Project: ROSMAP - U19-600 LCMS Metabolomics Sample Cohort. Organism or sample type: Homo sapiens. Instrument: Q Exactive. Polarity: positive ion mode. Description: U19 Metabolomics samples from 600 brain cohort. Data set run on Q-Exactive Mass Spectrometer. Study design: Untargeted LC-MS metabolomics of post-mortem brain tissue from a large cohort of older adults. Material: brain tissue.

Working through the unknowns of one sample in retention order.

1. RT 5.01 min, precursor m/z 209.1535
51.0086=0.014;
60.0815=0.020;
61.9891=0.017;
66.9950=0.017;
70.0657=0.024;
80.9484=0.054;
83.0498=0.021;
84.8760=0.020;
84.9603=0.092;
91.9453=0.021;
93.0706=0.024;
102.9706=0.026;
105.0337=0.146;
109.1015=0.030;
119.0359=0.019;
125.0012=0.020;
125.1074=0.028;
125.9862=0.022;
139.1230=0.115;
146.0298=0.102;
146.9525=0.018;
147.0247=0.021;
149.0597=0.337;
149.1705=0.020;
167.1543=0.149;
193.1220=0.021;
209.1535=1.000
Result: The ion is C13H21O2+. A better scan would help confirm this.

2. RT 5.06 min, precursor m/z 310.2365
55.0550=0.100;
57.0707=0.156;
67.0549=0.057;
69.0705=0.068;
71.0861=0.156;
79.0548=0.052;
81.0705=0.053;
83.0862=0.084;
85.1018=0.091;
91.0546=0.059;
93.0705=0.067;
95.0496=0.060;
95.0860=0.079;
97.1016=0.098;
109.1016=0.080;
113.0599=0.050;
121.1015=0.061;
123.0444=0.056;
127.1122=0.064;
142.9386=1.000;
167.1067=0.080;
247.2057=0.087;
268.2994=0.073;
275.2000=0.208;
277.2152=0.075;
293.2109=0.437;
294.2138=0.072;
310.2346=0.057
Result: Ion formula probably C18H32NO3+. A better scan would help confirm this.

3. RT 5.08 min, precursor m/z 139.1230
56.9430=0.023;
56.9656=0.106;
70.0658=0.099 "C4H8N+ loss of C4H7N";
72.0814=0.039 "C4H10N+ loss of C4H5N";
72.9377=0.066;
74.0971=0.327 "C4H12N+ loss of C4H3N";
75.1004=0.016;
85.0289=0.012;
96.0813=0.029 "C6H10N+ loss of C2H5N";
97.0652=0.023;
97.0765=0.042 "C5H9N2+ loss of C3H6";
98.0970=0.080 "C6H12N+ loss of C2H3N";
98.9618=0.017;
98.9846=0.027;
99.0443=0.012;
111.0920=0.040 "C6H11N2+ loss of C2H4";
111.9687=0.045;
112.0997=0.015;
113.9640=0.132;
114.0891=0.015;
116.9722=0.113;
121.0400=0.015;
121.1017=0.014;
122.0966=0.018 "C8H12N+ loss of NH3";
124.1122=0.029;
125.1076=0.024 "C7H13N2+ loss of CH2";
131.9743=0.022;
139.1230=1.000 "precursor"
Result: Ion formula probably C8H15N2+. This spectrum alone may not be enough to confirm it. Confidence 0.78.
Chance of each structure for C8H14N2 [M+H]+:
5-methyl-6-propyl-2,3-dihydropyrazine, CCCC1=NCCN=C1C: 17%
not listed: 83%

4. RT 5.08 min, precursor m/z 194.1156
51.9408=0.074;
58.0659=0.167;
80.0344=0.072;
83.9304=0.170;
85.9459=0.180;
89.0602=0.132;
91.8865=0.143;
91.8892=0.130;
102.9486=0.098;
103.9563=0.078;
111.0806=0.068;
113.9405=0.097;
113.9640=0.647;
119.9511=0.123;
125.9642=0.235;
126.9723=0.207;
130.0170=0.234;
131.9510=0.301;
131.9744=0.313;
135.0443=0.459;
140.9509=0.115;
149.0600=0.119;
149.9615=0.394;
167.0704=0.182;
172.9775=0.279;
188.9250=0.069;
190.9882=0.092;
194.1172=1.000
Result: Reads as inorganic or metal-containing ion. A better scan would help confirm this. Confidence 0.78.

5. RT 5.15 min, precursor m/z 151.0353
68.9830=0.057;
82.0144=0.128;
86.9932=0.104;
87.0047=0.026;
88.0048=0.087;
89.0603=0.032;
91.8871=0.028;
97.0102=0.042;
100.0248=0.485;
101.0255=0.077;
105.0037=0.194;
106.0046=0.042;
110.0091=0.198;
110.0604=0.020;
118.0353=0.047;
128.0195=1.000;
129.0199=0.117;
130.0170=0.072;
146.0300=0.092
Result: Reads as magnesium adduct ion (MgC5H7N2O2+). Confidence 0.79.

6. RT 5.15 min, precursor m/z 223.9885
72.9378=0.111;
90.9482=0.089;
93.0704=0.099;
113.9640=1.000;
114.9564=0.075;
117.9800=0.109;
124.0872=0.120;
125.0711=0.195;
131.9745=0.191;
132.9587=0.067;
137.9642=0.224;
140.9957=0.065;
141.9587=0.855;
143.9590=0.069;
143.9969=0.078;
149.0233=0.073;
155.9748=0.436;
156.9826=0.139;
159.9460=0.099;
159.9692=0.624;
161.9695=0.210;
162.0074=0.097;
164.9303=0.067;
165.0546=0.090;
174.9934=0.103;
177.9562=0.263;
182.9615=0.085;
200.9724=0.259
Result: Reads as inorganic or metal-containing ion. Confidence 0.80.

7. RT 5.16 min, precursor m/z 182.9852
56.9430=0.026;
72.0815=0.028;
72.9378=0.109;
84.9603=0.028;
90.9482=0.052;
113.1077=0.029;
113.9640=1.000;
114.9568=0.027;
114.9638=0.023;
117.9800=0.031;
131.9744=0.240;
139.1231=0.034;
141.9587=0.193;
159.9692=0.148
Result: Reads as inorganic or metal-containing ion. Confidence 0.80.

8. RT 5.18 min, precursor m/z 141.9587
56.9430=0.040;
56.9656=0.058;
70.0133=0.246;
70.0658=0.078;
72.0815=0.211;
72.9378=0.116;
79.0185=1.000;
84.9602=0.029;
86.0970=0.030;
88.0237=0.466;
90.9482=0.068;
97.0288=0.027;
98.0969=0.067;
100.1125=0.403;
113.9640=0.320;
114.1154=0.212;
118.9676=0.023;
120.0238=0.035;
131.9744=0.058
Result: Reads as iron adduct ion (FeC3H4NO2+). A better scan would help confirm this. Confidence 0.95.
